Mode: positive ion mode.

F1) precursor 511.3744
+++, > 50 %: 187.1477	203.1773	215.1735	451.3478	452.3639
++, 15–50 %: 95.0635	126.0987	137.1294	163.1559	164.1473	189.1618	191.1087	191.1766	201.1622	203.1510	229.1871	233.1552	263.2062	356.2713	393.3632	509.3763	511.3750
Tentative composition C33H51O4+. A better scan would help confirm this. Some main peaks are unassigned, so the spectrum may be mixed. RT 8.0 min.

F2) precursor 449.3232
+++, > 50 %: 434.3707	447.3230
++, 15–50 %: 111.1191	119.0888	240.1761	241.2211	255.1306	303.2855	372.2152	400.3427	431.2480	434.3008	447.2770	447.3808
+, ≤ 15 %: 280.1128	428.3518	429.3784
Composition C25H46NaO5+; not identified further. Another ion of the same compound would help confirm this. Some main peaks are unassigned, so the spectrum may be mixed. RT 8.2 min.

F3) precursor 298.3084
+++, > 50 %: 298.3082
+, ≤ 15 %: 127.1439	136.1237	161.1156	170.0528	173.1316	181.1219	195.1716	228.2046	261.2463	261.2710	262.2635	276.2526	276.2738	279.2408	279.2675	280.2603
Tentative composition C19H40NO+. A better scan would help confirm this. RT 8.1 min.

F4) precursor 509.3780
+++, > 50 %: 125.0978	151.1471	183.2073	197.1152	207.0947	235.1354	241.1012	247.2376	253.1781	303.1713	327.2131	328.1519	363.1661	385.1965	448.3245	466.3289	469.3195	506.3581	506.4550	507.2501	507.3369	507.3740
Tentative composition C30H53O6+. A better scan would help confirm this. RT 7.9 min.

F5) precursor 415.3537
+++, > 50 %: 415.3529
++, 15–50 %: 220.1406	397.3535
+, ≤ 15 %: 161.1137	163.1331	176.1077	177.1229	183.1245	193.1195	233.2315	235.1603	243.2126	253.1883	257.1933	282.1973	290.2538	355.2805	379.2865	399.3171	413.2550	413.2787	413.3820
Tentative composition C28H47O2+. A better scan would help confirm this. Some main peaks are unassigned, so the spectrum may be mixed. RT 8.3 min.

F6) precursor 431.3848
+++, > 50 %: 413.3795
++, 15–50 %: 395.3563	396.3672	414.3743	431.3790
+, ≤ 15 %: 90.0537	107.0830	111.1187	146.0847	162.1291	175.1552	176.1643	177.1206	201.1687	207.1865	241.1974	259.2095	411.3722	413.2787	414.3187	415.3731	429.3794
Tentative composition C29H51O2+. RT 7.9 min.

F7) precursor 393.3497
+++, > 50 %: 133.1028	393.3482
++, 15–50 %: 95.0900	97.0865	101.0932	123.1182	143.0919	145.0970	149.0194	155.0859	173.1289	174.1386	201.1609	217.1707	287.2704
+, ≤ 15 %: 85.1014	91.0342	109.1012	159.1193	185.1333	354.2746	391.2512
Tentative composition C29H45+. A better scan would help confirm this. Some main peaks are unassigned, so the spectrum may be mixed. RT 8.0 min.

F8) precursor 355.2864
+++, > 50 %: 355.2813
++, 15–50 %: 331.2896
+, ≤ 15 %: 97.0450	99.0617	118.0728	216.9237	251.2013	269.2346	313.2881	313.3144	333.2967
Tentative composition C21H39O4+. A better scan would help confirm this. RT 8.0 min.

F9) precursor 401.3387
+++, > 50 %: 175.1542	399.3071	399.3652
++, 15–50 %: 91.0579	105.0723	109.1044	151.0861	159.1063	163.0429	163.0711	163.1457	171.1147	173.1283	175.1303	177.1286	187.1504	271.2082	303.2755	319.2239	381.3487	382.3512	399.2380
Tentative composition C27H45O2+. A better scan would help confirm this. Some main peaks are unassigned, so the spectrum may be mixed. RT 8.2 min.

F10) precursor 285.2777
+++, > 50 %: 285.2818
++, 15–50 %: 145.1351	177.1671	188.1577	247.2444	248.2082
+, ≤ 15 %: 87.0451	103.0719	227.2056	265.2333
Tentative composition C18H37O2+. A better scan would help confirm this. RT 8.2 min.

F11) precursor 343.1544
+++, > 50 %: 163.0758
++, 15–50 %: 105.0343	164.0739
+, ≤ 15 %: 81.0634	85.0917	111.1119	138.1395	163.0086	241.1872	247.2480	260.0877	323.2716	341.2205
[M+H]+ of C20H22O5; best candidate, uncertain: Di(propylene glycol) dibenzoate, CC(COCC(C)OC(=O)c1ccccc1)OC(=O)c1ccccc1. A better scan would help confirm this. (p = 0.59). RT 8.0 min.
Ranked candidates for C20H22O5 [M+H]+: Di(propylene glycol) dibenzoate, CC(COCC(C)OC(=O)c1ccccc1)OC(=O)c1ccccc1, p=0.59; 2-(2-benzoyloxypropoxy)propyl benzoate, CC(COC(=O)c1ccccc1)OCC(C)OC(=O)c1ccccc1, p=0.07; 3-(3-benzoyloxypropoxy)propyl benzoate, O=C(OCCCOCCCOC(=O)c1ccccc1)c1ccccc1, p=0.06; none of these, p=0.28
Peak assignments: 105.0343: C7H5O+; 163.0758: C10H11O2+

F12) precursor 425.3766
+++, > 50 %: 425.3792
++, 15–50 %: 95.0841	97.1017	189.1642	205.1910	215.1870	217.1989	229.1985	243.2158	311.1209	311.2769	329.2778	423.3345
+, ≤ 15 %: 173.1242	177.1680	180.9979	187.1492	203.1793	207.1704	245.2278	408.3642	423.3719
Tentative composition C30H49O+. Some main peaks are unassigned, so the spectrum may be mixed. RT 8.3 min.

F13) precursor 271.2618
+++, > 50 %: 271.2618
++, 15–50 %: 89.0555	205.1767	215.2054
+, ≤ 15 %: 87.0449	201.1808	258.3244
Composition C17H35O2+; not identified further. A better scan would help confirm this. RT 7.9 min.

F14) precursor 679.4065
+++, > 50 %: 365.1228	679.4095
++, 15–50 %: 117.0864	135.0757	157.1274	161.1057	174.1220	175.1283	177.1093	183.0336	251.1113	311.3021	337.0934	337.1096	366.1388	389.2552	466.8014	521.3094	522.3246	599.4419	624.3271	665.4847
Fragments with one fitting formula: 174.1220 C7H16N3O2+. RT 8.1 min.

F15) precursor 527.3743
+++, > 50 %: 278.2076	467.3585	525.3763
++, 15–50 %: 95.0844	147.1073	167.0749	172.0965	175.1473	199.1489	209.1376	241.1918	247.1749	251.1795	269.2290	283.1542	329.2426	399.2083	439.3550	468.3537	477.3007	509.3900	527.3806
Tentative composition C33H51O5+. A better scan would help confirm this. Some main peaks are unassigned, so the spectrum may be mixed. RT 7.9 min.

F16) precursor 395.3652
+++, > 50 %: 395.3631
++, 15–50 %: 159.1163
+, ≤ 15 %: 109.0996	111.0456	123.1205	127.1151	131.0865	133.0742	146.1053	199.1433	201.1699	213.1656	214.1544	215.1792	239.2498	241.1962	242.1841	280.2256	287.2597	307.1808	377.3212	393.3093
Tentative composition C29H47+. A better scan would help confirm this. RT 7.9 min.

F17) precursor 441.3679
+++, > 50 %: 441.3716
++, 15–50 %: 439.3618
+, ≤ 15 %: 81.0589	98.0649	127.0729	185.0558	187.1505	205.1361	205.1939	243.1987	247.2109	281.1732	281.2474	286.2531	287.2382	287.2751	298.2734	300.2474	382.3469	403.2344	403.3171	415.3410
Tentative composition C30H49O2+. A better scan would help confirm this. RT 8.2 min.

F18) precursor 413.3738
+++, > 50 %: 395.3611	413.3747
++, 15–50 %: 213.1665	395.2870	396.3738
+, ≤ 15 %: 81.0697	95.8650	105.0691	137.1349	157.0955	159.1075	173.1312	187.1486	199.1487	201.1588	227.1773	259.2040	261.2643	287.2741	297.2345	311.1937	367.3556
Composition C29H49O+; not identified further. A better scan would help confirm this. RT 7.9 min.

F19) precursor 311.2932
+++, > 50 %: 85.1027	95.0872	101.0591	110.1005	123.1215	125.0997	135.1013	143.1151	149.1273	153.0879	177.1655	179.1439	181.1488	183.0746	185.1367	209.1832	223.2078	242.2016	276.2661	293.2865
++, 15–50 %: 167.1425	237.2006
Tentative composition C20H39O2+. Some main peaks are unassigned, so the spectrum may be mixed. RT 8.3 min.

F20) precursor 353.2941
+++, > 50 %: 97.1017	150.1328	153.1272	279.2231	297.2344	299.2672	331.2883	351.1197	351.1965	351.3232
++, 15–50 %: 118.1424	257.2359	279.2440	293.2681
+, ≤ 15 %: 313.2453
Losses from the precursor: C4H8 to 297.2344. Fragments with one fitting formula: 97.1017 C7H13+. RT 8.0 min.

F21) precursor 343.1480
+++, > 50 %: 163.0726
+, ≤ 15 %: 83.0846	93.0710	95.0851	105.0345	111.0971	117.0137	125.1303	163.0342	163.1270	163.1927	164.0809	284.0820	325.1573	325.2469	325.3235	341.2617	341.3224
Fragments with one fitting formula: 93.0710 C7H9+, 83.0846 C6H11+. RT 8.0 min.

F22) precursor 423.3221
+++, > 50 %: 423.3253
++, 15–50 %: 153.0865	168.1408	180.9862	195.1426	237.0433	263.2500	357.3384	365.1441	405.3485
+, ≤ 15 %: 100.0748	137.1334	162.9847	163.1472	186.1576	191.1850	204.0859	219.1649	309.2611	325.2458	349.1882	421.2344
Tentative composition C27H44NaO2+. Another ion of the same compound would help confirm this. Some main peaks are unassigned, so the spectrum may be mixed. RT 8.1 min.

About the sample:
Species: Homo sapiens
Instrument: maXis
Run details: extract: 80% methanol; treatment: decomposition of donor body outdoors; clinical group: deceased; method: reverse phase C18, positive ESI, maXis II; material: skin swab
Project: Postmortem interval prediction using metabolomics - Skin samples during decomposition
